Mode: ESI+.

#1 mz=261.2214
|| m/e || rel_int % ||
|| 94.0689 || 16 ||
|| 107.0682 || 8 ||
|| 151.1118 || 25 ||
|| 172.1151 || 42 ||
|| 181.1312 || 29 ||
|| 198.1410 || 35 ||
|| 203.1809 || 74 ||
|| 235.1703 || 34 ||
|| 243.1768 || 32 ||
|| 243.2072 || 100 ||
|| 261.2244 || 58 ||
Tentative composition C18H29O+. This scan alone may not settle the call. Elutes at 5.5 min.

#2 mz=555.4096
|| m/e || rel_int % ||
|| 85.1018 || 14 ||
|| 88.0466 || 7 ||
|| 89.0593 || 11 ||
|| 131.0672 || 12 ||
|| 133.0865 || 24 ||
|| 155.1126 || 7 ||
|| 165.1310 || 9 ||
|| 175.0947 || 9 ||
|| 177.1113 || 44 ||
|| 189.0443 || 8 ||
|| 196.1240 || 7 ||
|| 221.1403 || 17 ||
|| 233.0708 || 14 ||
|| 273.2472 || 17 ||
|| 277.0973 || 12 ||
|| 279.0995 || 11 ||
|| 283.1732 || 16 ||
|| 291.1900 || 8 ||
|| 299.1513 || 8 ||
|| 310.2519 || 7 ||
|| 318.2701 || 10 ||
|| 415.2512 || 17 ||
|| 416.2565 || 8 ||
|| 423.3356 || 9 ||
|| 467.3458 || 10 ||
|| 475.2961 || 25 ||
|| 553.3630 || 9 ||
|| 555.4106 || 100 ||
Tentative composition C28H59O10+. This scan alone may not settle the call. Elutes at 5.8 min.

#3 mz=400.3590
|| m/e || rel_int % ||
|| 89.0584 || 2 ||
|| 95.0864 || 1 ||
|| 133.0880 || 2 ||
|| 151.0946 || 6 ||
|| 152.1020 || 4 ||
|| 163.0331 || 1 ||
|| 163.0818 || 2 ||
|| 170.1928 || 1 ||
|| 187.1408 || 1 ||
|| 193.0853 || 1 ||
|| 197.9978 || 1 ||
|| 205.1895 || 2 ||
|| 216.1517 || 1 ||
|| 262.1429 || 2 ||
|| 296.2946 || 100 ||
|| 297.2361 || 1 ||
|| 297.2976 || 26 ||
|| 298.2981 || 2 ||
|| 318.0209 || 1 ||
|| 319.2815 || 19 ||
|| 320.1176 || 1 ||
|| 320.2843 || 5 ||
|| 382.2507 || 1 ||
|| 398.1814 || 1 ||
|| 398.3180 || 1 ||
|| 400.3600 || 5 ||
[M+H]+ of C23H46N2O3; a weak lead is pendecamaine, CCCCCCCCCCCCCCCC(=O)NCCC[N+](C)(C)CC(=O)[O-] or something close to it. The selected precursor is its M+1 isotope peak. Elutes at 5.9 min.

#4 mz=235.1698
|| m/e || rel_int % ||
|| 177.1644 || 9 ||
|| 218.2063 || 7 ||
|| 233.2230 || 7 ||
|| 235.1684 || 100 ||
Tentative composition C15H23O2+. Elutes at 5.9 min.

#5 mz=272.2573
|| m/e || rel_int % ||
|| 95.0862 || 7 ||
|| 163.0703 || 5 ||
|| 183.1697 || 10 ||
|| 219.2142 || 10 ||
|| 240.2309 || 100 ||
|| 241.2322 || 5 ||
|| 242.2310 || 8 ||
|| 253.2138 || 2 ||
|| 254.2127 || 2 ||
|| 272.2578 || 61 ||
Tentative composition C16H34NO2+. This scan alone may not settle the call. Elutes at 6.2 min.
Peak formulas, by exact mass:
  95.0862: C7H11+
  240.2309: C15H30NO+
  272.2578: C16H34NO2+ (precursor)
Ranked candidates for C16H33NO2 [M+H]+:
  N-(3-methoxypropyl)dodecanamide, CCCCCCCCCCCC(=O)NCCCOC: 25%
  something else: 75%

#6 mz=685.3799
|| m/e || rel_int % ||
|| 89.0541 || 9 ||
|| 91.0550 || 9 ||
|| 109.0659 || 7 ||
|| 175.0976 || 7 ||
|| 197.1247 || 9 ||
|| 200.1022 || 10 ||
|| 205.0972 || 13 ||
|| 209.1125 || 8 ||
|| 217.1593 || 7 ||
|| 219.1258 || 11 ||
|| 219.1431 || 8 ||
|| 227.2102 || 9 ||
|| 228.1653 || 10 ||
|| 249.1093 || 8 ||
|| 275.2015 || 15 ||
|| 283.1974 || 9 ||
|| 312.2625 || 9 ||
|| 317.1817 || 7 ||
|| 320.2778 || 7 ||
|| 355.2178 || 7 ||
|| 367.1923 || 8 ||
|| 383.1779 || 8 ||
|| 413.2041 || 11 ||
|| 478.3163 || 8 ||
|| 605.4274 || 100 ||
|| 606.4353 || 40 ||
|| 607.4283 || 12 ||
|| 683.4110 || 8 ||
Tentative composition C30H62NaO13S+. This scan alone may not settle the call. Elutes at 6.2 min.

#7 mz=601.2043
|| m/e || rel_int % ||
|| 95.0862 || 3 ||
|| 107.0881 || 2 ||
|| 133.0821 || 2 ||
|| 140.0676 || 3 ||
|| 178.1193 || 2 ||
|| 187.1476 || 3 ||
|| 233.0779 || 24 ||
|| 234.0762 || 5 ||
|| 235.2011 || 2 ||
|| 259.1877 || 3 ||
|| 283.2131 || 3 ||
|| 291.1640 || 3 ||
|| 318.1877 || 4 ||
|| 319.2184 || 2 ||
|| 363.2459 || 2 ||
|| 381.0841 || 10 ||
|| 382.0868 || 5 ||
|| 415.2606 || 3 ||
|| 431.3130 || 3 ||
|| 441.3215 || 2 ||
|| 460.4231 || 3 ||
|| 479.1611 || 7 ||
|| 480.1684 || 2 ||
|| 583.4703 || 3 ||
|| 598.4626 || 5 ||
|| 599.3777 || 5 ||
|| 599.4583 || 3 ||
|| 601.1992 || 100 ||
Small ions: 95.0862 C7H11+. Elutes at 6.5 min.

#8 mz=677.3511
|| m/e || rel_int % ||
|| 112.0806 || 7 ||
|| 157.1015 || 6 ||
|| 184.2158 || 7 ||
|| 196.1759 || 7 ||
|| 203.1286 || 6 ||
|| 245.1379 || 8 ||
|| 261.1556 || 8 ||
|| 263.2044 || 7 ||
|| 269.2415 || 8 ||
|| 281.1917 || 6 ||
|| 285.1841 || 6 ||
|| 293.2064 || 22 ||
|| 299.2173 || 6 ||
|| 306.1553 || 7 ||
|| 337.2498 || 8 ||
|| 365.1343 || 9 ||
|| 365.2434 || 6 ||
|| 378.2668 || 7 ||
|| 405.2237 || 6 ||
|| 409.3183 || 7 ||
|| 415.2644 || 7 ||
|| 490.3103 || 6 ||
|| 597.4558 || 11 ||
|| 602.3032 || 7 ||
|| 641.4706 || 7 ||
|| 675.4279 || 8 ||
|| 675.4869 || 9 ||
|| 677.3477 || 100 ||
Small ions: 157.1015 C12H13+. Elutes at 6.6 min.

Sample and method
Organism or sample type: Homo sapiens
Acquired on: maXis
Preparation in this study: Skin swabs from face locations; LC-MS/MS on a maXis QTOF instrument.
Time: day 1, 24 hours after first use
Treatment: Colgate facial cleanser
Material: facial skin swab
Project: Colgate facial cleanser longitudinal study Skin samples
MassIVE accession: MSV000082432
